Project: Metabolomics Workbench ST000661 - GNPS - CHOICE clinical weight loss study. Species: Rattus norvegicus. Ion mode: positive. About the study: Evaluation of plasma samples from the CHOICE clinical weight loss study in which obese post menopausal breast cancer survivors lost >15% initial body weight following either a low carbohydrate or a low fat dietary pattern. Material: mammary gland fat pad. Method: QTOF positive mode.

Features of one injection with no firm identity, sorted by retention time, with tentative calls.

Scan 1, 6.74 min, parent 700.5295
95.0872 10
135.1180 7
263.2374 7
266.2854 26
279.2686 20
306.2795 12
311.2598 59 C19H35O3+
313.2751 194 C19H37O3+
336.2133 11
337.2757 693 C21H37O3+
339.2900 13
364.2629 291
388.2633 98 C20H39NO4P+
390.2802 36 C20H41NO4P+
436.2871 12
438.2984 10
460.2858 33 C23H43NO6P+
559.5112 212 C37H67O3+
682.5207 26
700.5320 999 precursor
Assignment: A weak lead: PE O-34:3, C39H74NO7P, [M+H]+.

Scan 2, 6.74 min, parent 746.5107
125.0009 30
170.0589 12
184.0733 999
185.0778 119
566.5460 11
577.5245 231
578.5203 11
584.5626 11
605.5051 15
605.5369 52
703.4689 63 C39H69NaO7P+ (C2H5N lost)
728.6342 36
744.2240 20
Assignment: Tentative composition C41H74NNaO7P+. A better scan would help confirm this.

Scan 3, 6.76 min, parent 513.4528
211.2059 60 C14H27O+
257.2100 66
257.2167 110
285.2404 91
313.2749 219 C19H37O3+
313.2981 97
495.4223 61
495.4433 999 C31H59O4+ (H2O lost)
Assignment: Tentative composition C31H61O5+.

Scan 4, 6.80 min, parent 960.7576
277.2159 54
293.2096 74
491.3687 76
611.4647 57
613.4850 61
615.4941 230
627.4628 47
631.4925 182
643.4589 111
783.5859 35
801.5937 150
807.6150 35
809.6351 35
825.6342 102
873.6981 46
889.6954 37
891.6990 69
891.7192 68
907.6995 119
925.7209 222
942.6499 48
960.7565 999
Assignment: Neutral losses: H2O + NH3 to 925.7209. No confident formula. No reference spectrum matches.

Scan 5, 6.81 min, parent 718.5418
184.0729 160 C5H15NO4P+
264.2685 12
265.2518 11
575.6955 14
577.5211 999 C37H69O4+
Assignment: Tentative composition C39H77NO8P+. Likely class: Glycerophospholipids.

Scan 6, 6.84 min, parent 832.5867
86.0979 6
184.0767 11 C12H10NO+
185.0753 6
341.3087 9
535.3708 7
627.5479 19
649.5220 205
773.4408 9
773.5112 159 C43H75NaO8P+ (C3H9N lost)
832.5873 999 precursor
Assignment: Likely formula C46H84NO8P ([M+Na]+, ion C46H84NNaO8P+).

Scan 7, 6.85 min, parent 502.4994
81.0726 17
129.0532 11
264.2689 999 C18H34N+
267.1169 15
269.2324 11
361.2761 200
484.2965 10
502.5015 513 precursor
Assignment: Tentative composition C34H64NO+.

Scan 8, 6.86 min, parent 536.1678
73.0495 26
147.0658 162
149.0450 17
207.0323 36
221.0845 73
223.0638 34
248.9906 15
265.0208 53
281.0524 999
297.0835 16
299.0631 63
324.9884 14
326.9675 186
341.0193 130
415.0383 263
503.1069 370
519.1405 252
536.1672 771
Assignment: Likely siloxane background ion.

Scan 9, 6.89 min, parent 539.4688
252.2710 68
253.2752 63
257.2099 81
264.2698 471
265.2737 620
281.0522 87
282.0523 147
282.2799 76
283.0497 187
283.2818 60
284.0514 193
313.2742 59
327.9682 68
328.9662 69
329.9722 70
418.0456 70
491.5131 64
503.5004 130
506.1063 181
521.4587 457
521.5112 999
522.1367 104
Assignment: Tentative composition C33H63O5+. Much of the strong signal is not assigned to this ion.

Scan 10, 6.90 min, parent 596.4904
81.0724 11
95.0878 13
109.1030 11
123.1191 13
155.1449 12
183.1754 28
245.2256 22
263.2380 74 C18H31O+
298.2889 17
299.2228 532 C17H31O4+
325.2384 17
353.2711 15
379.2856 771 C23H39O4+
381.3020 18
407.3179 170 C25H43O4+
463.3805 13
491.4142 136 C34H53NO+•
519.4432 388 C33H59O4+ (C2H7NO2 lost)
561.4711 22
579.4723 14
594.6094 13
596.4902 999 precursor
Assignment: Tentative composition C35H66NO6+.

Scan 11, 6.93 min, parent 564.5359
250.2537 60 C17H32N+
252.2683 13
262.2542 682 C18H32N+
264.2690 170 C18H34N+
280.2649 109 C18H34NO+
282.2789 28
284.2966 15
516.5159 29
528.5161 108 C36H66NO+ (2 H2O lost)
544.7952 21
546.5267 999 C36H68NO2+ (H2O lost)
564.5370 155 precursor
Assignment: A weak lead: Cer 36:2;O2, C36H69NO3, [M+H]+.

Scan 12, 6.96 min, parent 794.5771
184.0735 388 C5H15NO4P+
554.3613 14
651.4866 13
653.5529 999 C43H73O4+
792.0877 17
Assignment: Tentative composition C45H81NO8P+.

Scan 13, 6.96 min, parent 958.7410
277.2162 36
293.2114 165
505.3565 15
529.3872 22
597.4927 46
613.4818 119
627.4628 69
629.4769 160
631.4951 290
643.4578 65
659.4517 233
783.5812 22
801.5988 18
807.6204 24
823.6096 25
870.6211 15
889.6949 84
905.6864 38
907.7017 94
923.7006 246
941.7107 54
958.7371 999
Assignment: Neutral losses: NH3 to 941.7107, H2O + NH3 to 923.7006. No confident formula. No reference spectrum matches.

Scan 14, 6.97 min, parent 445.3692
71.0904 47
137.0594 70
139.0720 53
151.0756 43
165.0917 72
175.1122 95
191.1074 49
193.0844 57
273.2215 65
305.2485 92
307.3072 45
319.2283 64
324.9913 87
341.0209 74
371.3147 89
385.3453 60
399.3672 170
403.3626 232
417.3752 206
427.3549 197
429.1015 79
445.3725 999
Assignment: Neutral losses: CO to 417.3752. No confident formula. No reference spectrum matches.

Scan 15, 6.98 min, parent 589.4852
81.0741 13
119.0896 25
163.1462 9
175.1153 23
199.1504 44
203.1823 30
204.7804 10
233.1933 14
241.1998 11
262.2576 23
264.2738 23
265.2766 15
269.2257 68 C20H29+
269.2433 11
277.2158 10 C18H29O2+
285.2426 147 C17H33O3+
287.2369 105 C20H31O+
313.2818 12
339.2952 41
361.2703 22
571.4753 138 C37H63O4+ (H2O lost)
589.4815 999 precursor
Assignment: Tentative composition C37H65O5+.

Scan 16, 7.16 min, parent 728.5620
121.1017 12
135.1168 13
265.2541 22
292.2998 45 C20H38N+
305.2844 22
308.2959 13
338.2231 14
339.2905 999 C21H39O3+
390.2785 521
462.2987 54 C23H45NO6P+
464.3142 18
587.5422 237 C39H71O3+
710.5463 38
728.5604 788 precursor
Assignment: A weak lead: PE O-36:3, C41H78NO7P, [M+H]+.

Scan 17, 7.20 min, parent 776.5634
133.1016 6
184.0733 20 C5H15NO4P+
294.3178 21 C20H40N+
307.3005 26 C21H39O+
354.2872 6
384.0668 8
385.2747 468
387.2913 23 C25H39O3+
390.2797 11
392.2927 214 C20H43NO4P+
466.3362 10
508.2823 26 C27H43NO6P+
591.5731 14
601.5146 10
635.5443 105 C43H71O3+
733.5118 12
758.5491 22 C45H77NO6P+ (H2O lost)
774.1259 9
776.5616 999 precursor
Assignment: A weak lead: PE O-40:7, C45H78NO7P, [M+H]+.

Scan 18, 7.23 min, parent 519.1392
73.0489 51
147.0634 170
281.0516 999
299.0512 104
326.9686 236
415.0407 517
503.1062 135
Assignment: Likely siloxane background ion.

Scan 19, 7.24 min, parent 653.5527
109.1018 35
119.0865 35
121.1010 47 C9H13+
123.1186 82
133.1020 85 C10H13+
135.1172 39
137.1335 35
147.1164 66 C11H15+
149.1350 57
161.1323 80 C12H17+
163.1466 54
175.1470 71
245.2245 81
261.2187 36
263.2371 175 C18H31O+
289.2496 33
337.2740 999 C21H37O3+
339.2875 67
525.4544 35
599.5038 381 C39H67O4+ (C4H6 lost)
617.5088 32
653.5511 983 precursor
Assignment: Tentative composition C43H73O4+.

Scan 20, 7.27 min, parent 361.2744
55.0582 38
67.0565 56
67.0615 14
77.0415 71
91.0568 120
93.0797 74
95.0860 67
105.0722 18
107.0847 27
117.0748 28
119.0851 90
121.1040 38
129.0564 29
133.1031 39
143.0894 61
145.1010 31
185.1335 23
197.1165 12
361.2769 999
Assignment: Likely formula C23H36O3 ([M+H]+, ion C23H37O3+).

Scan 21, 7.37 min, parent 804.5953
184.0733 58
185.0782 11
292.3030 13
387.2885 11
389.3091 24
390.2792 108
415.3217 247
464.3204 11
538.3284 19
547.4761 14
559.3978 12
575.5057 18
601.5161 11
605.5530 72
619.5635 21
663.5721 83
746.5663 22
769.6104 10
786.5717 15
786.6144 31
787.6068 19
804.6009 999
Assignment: No confident formula. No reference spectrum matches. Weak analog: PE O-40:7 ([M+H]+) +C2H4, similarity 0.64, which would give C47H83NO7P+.

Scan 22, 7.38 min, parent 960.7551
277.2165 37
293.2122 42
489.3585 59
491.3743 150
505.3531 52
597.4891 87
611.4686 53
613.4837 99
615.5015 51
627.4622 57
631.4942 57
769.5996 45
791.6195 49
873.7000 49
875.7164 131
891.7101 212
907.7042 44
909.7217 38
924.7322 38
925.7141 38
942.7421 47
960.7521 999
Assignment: Neutral losses: H2O to 942.7421, H2O + NH3 to 925.7141, 2 H2O to 924.7322. No confident formula. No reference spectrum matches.
